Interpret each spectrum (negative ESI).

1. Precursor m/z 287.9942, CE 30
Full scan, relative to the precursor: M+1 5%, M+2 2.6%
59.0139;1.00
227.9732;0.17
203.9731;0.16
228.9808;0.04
Precursor loses C2H4O2 to 227.9732. Ranked ion formulas (unconfirmed): C8H8N3O5P2- 0.68. If right, neutral C8H9N3O5P2, [M-H]-. If C8H8N3O5P2-: fragment formulas: 227.9732 C6H4N3O3P2-, 203.9731 C4H4N3O3P2-, 59.0139 C2H3O2-. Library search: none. Retention 21.7 min.

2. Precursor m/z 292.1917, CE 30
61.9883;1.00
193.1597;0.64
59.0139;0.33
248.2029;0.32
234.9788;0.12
Tentative composition C17H26NO3-. This ion alone may not settle the call. The spectrum may be mixed. Retention 21.7 min.
Fragment ions: m/z 59.0139 C2H3O2- | m/z 193.1597 C13H21O- (C4H5NO2 lost) | m/z 248.2029 C16H26NO- (CO2 lost)

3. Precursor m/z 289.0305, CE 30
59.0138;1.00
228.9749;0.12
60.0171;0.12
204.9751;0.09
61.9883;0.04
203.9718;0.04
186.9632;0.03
Ranked ion formulas (unconfirmed): C9H9N2O9- 0.16. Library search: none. The spectrum may be mixed. Retention 21.7 min.

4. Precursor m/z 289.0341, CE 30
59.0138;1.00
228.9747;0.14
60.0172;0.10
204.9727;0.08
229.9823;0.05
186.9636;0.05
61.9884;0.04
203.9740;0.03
Ranked ion formulas (unconfirmed): C8H10N4O6P- 0.21. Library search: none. The spectrum may be mixed. Retention 21.7 min.

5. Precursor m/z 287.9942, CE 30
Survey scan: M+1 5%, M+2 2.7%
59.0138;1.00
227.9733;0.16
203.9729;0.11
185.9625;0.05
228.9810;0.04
Precursor loses C2H4O2 to 227.9733. Ranked ion formulas (unconfirmed): C8H8N3O5P2- 0.68; C6H11NO8PS- 0.15. If right, neutral C8H9N3O5P2, [M-H]-. If C8H8N3O5P2-: assigned ions: 227.9733 C6H4N3O3P2-, 203.9729 C4H4N3O3P2-, 59.0138 C2H3O2-. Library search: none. Retention 21.8 min.

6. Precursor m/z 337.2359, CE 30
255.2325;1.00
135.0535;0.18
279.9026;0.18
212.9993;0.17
Tentative composition C18H34NaO4-. This ion alone may not settle the call. Retention 21.7 min.
Fragment ions: m/z 255.2325 C16H31O2- (C2H3NaO2 lost)

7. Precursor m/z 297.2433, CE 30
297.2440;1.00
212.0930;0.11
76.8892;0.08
Tentative composition C18H33O3-. This scan alone may not settle the call. The spectrum may be mixed. Retention 21.7 min.

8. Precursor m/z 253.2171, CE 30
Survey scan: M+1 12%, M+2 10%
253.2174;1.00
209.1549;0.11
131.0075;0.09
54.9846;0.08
Tentative composition C16H29O2-. Retention 21.8 min.

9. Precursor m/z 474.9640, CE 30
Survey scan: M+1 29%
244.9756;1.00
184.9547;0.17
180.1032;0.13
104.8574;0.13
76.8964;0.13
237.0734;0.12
Reads as inorganic or metal-containing ion. Retention 21.7 min.

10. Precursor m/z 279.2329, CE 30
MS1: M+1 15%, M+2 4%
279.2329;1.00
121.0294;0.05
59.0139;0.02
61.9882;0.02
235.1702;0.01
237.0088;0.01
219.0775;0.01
The ion is C18H31O2-. Retention 21.7 min.

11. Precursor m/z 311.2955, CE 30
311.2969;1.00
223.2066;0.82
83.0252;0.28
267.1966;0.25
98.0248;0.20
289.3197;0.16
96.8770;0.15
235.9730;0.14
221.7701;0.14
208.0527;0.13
C20H39O2-; most likely C20H40O2 as [M-H]-. No structure assigned. The spectrum may be mixed. Retention 21.7 min.

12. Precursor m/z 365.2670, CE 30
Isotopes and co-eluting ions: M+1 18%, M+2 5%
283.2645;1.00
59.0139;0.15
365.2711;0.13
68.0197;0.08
Tentative composition C20H38NaO4-. This ion alone may not settle the call. Retention 21.8 min.
Fragment ions: m/z 59.0139 C2H3O2- | m/z 283.2645 C18H35O2- (C2H3NaO2 lost) | m/z 365.2711 precursor

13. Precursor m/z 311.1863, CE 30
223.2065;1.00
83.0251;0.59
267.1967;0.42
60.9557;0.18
Tentatively COC(C)(C)CCCC(C)CC=C(C(=O)O)C(C)=CC(=O)O (C17H28O5, [M-H]-). The spectrum may be mixed. Retention 21.7 min.
Candidates for C17H28O5 [M-H]-, with the chance of each: COC(C)(C)CCCC(C)CC=C(C(=O)O)C(C)=CC(=O)O: 0.52 | 5-oxo-2-(1-oxododecan-2-yl)oxolane-2-carboxylic acid, CCCCCCCCCCC(C=O)C1(C(=O)O)CCC(=O)O1: 0.05 | none of these: 0.43
Fragment ions: m/z 223.2065 C15H27O- (C2O4 lost) | m/z 267.1967 C16H27O3- (CO2 lost)

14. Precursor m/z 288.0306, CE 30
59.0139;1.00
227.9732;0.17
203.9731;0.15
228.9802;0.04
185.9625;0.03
Ranked ion formulas (unconfirmed): C7H15NO7PS- 0.08. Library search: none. The spectrum may be mixed. Retention 21.8 min.

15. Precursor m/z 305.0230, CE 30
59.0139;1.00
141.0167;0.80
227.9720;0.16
Probably not a sample metabolite as such: salt cluster ion, C8H12O8Na3-. The spectrum may be mixed. Retention 21.7 min.

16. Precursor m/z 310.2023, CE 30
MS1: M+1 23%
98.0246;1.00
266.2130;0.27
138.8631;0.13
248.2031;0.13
Tentative composition C17H28NO4-. Retention 21.8 min.
Fragment ions: m/z 98.0246 C4H4NO2- | m/z 266.2130 C16H28NO2- (CO2 lost)

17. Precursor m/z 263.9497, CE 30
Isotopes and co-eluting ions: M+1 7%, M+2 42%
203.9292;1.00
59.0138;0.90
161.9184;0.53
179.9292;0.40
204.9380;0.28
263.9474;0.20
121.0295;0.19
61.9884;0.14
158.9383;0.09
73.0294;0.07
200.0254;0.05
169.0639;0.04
Reads as inorganic or metal-containing ion. This scan alone may not settle the call. Retention 21.7 min.

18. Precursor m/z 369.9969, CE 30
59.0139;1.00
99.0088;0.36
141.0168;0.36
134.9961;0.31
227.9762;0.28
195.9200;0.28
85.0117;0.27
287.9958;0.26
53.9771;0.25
Tentative composition C13H6F6NO3S-. This scan alone may not settle the call. The spectrum may be mixed. Retention 21.7 min.
Fragment ions: m/z 59.0139 C2H3O2- | m/z 85.0117 C4H5S- | m/z 141.0168 C4H4F3O2-

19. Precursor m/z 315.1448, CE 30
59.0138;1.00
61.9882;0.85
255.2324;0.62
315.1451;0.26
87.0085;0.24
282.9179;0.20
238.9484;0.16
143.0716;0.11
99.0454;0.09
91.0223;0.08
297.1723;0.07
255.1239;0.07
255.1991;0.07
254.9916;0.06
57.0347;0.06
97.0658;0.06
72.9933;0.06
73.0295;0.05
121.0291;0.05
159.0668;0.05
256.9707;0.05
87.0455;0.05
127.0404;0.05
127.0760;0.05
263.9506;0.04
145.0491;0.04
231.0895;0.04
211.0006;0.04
Tentative composition C15H23O7-. The spectrum may be mixed. Retention 21.8 min.

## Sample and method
Organism or sample type: Caenorhabditis elegans
Mass spectrometer: Thermo Orbitrap ID-X Tribrid
Sample metadata: method: negative mode lipidomics, C18; time: day 1 adult; medium: NGM plates with OP50, 51 mM NaCl; genotype: wild type; material: whole worms (day 1 adults); sample source: C.Elegans tissue
Title: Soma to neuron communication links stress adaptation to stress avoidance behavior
